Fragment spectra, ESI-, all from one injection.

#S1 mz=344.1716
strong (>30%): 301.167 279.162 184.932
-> Tentatively Rinderine, CC(C)C(O)(C(=O)OCC1=CCN2CCC(O)C12)C(C)O or a related isomer (C15H25NO5, [M+HCOO]-). CE 27.5.

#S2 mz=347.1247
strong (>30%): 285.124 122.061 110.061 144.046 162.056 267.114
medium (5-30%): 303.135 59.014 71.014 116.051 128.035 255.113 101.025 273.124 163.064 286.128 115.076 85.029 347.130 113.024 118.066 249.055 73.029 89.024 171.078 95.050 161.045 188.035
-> Ion formula probably C17H19N2O6-. (p = 0.81). CE 27.5.
Assigned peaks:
- m/z 303.135 C16H19N2O4- loss of CO2
- m/z 285.124 C16H17N2O3- loss of CH2O3
- m/z 273.124 C15H17N2O3- loss of C2H2O3
- m/z 267.114 C16H15N2O2- loss of CH4O4
- m/z 255.113 C15H15N2O2- loss of C2H4O4
- m/z 249.055 C16H9O3- loss of CH10N2O3
- m/z 188.035 C10H6NO3-
- m/z 171.078 C7H11N2O3-
- m/z 163.064 C9H9NO2-•
- m/z 162.056 C9H8NO2-
- m/z 161.045 C6H9O5-
- m/z 144.046 C9H6NO-
- m/z 128.035 C5H6NO3-
- m/z 122.061 C7H8NO-
- m/z 118.066 C8H8N-
- m/z 116.051 C8H6N-
- m/z 115.076 C6H11O2-
- m/z 113.024 C5H5O3-
- m/z 110.061 C6H8NO-
- m/z 101.025 C4H5O3-
- m/z 95.050 C6H7O-
- m/z 89.024 C3H5O3-
- m/z 85.029 C4H5O2-
- m/z 73.029 C3H5O2-
- m/z 71.014 C3H3O2-
- m/z 59.014 C2H3O2-

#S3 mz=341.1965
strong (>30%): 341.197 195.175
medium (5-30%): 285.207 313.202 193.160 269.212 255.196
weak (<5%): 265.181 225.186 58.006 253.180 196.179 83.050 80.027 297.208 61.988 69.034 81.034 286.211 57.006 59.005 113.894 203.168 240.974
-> Ion formula probably C18H29O6-. (p = 0.81). CE 27.5.
Assigned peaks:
- m/z 341.197 C18H29O6- (precursor)
- m/z 313.202 C17H29O5- loss of CO
- m/z 285.207 C16H29O4- loss of C2O2
- m/z 269.212 C16H29O3- loss of C2O3
- m/z 265.181 C16H25O3- loss of C2H4O3
- m/z 255.196 C15H27O3- loss of C3H2O3
- m/z 253.180 C15H25O3- loss of C3H4O3
- m/z 225.186 C14H25O2-
- m/z 195.175 C13H23O-
- m/z 193.160 C13H21O-
- m/z 83.050 C5H7O-
Possible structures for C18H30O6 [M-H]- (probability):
- 2,13-diacetyltetradecanedioic acid, CC(=O)C(CCCCCCCCCCC(C(C)=O)C(=O)O)C(=O)O: 0.14
- other: 0.86

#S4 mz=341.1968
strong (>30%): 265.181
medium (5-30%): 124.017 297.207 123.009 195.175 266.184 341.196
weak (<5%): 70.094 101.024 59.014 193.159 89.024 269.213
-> Tentatively 2-(2-methoxycarbonyl-5-oxooxolan-2-yl)dodecanoic acid, CCCCCCCCCCC(C(=O)O)C1(C(=O)OC)CCC(=O)O1 or a related isomer (C18H30O6, [M-H]-). (p = 0.60). CE 27.5.
Assigned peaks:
- m/z 341.196 C18H29O6- (precursor)
- m/z 297.207 C17H29O4- loss of CO2
- m/z 265.181 C16H25O3- loss of C2H4O3
- m/z 195.175 C13H23O-
- m/z 124.017 C6H4O3-•
Possible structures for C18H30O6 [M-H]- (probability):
- 2-(2-methoxycarbonyl-5-oxooxolan-2-yl)dodecanoic acid, CCCCCCCCCCC(C(=O)O)C1(C(=O)OC)CCC(=O)O1: 0.60
- CCCCCCCCCCC1CC2(OC(OC)C(O)C2=O)C(=O)O1: 0.08
- other: 0.32

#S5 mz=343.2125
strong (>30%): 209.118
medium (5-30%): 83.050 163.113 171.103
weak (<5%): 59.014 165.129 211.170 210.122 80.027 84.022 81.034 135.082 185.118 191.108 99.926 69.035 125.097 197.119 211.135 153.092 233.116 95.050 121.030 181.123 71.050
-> Tentatively delta14-10-PhytoF, CCC(O)C=CC1OC(C(O)CCCCCCCC(=O)O)CC1O or a related isomer (C18H32O6, [M-H]-). (p = 0.61). CE 27.5.
Assigned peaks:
- m/z 211.170 C13H23O2-
- m/z 209.118 C12H17O3-
- m/z 171.103 C9H15O3-
- m/z 165.129 C11H17O-
- m/z 163.113 C11H15O-
- m/z 83.050 C5H7O-
- m/z 59.014 C2H3O2-
Possible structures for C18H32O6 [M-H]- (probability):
- delta14-10-PhytoF, CCC(O)C=CC1OC(C(O)CCCCCCCC(=O)O)CC1O: 0.36
- FA 18:2+4O, CCC(O)C1CC(O)C(C=CC(O)CCCCCCCC(=O)O)O1: 0.06
- delta10-13-PhytoF, CCC1OC(C(O)C=CC(O)CCCCCCCC(=O)O)CC1O: 0.05
- delta14-9-PhytoF, CCC(O)C=CC(O)C1CC(O)C(CCCCCCCC(=O)O)O1: 0.04
- other: 0.49

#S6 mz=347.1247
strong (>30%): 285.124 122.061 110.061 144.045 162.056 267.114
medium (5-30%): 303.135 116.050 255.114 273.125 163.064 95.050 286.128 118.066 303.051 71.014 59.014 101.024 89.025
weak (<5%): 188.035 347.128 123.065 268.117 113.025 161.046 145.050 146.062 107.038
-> Ion formula probably C17H19N2O6-. (p = 0.81). CE 27.5.
Assigned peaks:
- m/z 347.128 C17H19N2O6- (precursor)
- m/z 303.135 C16H19N2O4- loss of CO2
- m/z 285.124 C16H17N2O3- loss of CH2O3
- m/z 273.125 C15H17N2O3- loss of C2H2O3
- m/z 267.114 C16H15N2O2- loss of CH4O4
- m/z 255.114 C15H15N2O2- loss of C2H4O4
- m/z 188.035 C10H6NO3-
- m/z 163.064 C9H9NO2-•
- m/z 162.056 C9H8NO2-
- m/z 144.045 C9H6NO-
- m/z 122.061 C7H8NO-
- m/z 118.066 C8H8N-
- m/z 116.050 C8H6N-
- m/z 110.061 C6H8NO-
- m/z 101.024 C4H5O3-
- m/z 95.050 C6H7O-
- m/z 89.025 C3H5O3-
- m/z 71.014 C3H3O2-
- m/z 59.014 C2H3O2-

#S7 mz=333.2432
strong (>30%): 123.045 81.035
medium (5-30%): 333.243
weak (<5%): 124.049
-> Ion C21H33O3-, likely [M-H]- of C21H34O3; structure open. (p = 0.87). CE 27.5.
Assigned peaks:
- m/z 333.243 C21H33O3- (precursor)
- m/z 123.045 C7H7O2-
- m/z 81.035 C5H5O-
Possible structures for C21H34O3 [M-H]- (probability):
- 1-(3,5-Dihydroxyphenyl)-2-pentadecanone, CCCCCCCCCCCCCC(=O)Cc1cc(O)cc(O)c1: 0.11
- other: 0.89

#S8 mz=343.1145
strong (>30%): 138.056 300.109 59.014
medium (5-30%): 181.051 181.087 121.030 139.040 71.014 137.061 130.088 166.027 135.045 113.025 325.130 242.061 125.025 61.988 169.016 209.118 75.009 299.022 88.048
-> Ion formula probably C14H19N2O8-. (p = 0.63). CE 27.5.
Assigned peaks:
- m/z 300.109 C13H18NO7- loss of HNCO
- m/z 209.118 C12H17O3-
- m/z 181.087 C10H13O3-
- m/z 181.051 C9H9O4-
- m/z 166.027 C8H6O4-•
- m/z 139.040 C7H7O3-
- m/z 138.056 C7H8NO2-
- m/z 137.061 C8H9O2-
- m/z 135.045 C8H7O2-
- m/z 130.088 C6H12NO2-
- m/z 125.025 C6H5O3-
- m/z 121.030 C7H5O2-
- m/z 113.025 C5H5O3-
- m/z 75.009 C2H3O3-
- m/z 71.014 C3H3O2-
- m/z 59.014 C2H3O2-

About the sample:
Species named by the depositors: Ardisia japonica
Instrument: Q Exactive
Project: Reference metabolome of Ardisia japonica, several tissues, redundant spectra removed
